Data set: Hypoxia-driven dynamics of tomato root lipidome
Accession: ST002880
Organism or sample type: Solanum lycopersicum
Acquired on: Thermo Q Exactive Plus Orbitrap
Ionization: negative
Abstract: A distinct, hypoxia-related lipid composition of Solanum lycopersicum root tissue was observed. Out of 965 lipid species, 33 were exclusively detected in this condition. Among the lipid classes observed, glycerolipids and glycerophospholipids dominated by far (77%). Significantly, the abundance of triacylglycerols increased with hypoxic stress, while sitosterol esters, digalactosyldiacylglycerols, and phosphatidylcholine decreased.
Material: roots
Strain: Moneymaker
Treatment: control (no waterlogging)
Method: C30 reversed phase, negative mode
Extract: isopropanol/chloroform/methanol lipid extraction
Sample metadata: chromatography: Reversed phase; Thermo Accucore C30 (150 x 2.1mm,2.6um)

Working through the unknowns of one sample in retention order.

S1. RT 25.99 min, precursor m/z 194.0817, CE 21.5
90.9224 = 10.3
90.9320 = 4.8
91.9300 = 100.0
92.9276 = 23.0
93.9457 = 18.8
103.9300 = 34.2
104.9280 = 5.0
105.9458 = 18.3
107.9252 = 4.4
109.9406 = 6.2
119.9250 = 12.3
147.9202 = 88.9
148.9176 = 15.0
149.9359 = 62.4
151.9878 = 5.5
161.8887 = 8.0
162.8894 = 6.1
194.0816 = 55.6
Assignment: Reads as inorganic or metal-containing ion. Confidence 0.80. The spectrum may be mixed.

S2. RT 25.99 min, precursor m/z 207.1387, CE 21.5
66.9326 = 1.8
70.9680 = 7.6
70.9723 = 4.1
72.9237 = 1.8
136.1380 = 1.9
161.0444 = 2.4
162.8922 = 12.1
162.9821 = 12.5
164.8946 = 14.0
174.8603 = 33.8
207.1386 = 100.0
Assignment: Reads as inorganic or metal-containing ion. Confidence 0.80. The spectrum may be mixed.

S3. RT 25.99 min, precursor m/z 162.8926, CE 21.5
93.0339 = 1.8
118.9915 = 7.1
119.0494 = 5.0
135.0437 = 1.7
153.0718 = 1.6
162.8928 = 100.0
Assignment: Reads as inorganic or metal-containing ion. This scan alone may not settle the call. Confidence 0.78.

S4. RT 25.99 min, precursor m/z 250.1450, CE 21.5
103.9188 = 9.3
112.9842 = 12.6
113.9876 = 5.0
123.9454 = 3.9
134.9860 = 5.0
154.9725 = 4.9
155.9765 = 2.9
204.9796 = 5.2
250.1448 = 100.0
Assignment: Reads as inorganic or metal-containing ion. Confidence 0.80. The spectrum may be mixed.

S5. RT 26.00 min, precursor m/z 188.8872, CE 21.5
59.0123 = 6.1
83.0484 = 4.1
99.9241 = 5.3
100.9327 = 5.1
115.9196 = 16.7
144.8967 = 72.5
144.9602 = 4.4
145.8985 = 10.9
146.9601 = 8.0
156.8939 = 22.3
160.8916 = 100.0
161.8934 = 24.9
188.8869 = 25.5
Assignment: Reads as inorganic or metal-containing ion. Confidence 0.80.

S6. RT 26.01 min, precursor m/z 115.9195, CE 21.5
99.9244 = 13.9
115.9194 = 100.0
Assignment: Reads as inorganic or metal-containing ion. This scan alone may not settle the call. Confidence 0.78.

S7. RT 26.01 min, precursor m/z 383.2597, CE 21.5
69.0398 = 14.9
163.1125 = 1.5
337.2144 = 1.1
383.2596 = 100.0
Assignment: The ion is C25H35O3-. This scan alone may not settle the call.

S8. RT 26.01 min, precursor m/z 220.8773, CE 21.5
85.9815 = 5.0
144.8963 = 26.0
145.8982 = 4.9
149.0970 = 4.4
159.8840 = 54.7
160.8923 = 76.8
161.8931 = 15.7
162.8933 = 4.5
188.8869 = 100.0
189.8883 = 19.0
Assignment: Reads as inorganic or metal-containing ion. Confidence 0.80.

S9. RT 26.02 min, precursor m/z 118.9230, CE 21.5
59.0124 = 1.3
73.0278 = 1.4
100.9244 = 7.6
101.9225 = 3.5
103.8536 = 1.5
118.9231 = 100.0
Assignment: Reads as inorganic or metal-containing ion. Confidence 0.65. The spectrum may be mixed.

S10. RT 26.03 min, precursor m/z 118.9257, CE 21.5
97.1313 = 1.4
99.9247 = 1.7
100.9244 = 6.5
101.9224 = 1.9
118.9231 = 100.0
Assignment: Reads as inorganic or metal-containing ion. Confidence 0.80. The spectrum may be mixed.

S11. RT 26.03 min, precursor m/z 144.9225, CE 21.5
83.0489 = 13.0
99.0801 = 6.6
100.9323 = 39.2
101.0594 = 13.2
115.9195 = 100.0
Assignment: Reads as inorganic or metal-containing ion. Confidence 0.80.

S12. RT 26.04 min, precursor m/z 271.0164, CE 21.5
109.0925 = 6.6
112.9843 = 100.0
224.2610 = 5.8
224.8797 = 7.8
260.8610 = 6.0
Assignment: Reads as inorganic or metal-containing ion. Confidence 0.65.

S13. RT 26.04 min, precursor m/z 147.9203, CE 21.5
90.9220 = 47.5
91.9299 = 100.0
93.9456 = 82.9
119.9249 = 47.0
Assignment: Reads as inorganic or metal-containing ion. Confidence 0.80.

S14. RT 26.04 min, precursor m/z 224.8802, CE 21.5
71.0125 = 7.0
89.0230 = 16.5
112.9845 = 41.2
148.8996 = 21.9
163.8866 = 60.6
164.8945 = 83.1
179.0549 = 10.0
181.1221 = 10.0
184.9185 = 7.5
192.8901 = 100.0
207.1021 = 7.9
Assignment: Reads as inorganic or metal-containing ion. Confidence 0.80.

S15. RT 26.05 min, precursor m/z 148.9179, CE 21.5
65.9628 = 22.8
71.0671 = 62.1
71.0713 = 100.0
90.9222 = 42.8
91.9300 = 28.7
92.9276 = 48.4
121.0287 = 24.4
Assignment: Reads as inorganic or metal-containing ion. This scan alone may not settle the call. Confidence 0.78.

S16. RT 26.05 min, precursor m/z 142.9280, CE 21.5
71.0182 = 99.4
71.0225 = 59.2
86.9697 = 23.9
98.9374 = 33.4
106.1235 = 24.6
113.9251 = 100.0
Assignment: Reads as inorganic or metal-containing ion. This scan alone may not settle the call. Confidence 0.78. The spectrum may be mixed.

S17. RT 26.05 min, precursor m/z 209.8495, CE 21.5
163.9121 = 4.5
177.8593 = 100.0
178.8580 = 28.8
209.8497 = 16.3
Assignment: Reads as inorganic or metal-containing ion. This scan alone may not settle the call. Confidence 0.78.

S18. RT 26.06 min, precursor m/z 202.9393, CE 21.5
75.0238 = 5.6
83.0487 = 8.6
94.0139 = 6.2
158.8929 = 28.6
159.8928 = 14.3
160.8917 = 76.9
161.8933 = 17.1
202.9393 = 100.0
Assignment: Reads as inorganic or metal-containing ion. Confidence 0.80.

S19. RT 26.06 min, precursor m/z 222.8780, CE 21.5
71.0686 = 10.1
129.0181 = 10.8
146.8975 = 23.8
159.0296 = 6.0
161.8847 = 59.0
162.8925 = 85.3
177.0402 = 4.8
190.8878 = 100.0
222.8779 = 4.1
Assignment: Reads as inorganic or metal-containing ion. Confidence 0.80.

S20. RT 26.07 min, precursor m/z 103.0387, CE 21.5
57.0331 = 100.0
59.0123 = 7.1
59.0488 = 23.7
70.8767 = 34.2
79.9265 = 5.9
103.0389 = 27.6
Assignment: Mass differences fit CO2 to 59.0488, CH2O2 to 57.0331.

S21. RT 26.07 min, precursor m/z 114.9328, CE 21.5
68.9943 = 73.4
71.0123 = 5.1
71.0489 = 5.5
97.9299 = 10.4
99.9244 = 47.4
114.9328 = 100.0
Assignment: Reads as inorganic or metal-containing ion. This scan alone may not settle the call. Confidence 0.78. The spectrum may be mixed.

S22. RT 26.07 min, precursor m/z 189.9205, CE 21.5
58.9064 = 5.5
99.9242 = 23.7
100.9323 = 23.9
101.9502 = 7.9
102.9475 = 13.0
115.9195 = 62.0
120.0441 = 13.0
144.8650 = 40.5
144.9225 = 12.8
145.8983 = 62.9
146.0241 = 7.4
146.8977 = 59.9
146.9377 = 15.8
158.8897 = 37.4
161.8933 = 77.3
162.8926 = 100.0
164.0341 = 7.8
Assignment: Reads as inorganic or metal-containing ion. Confidence 0.80.
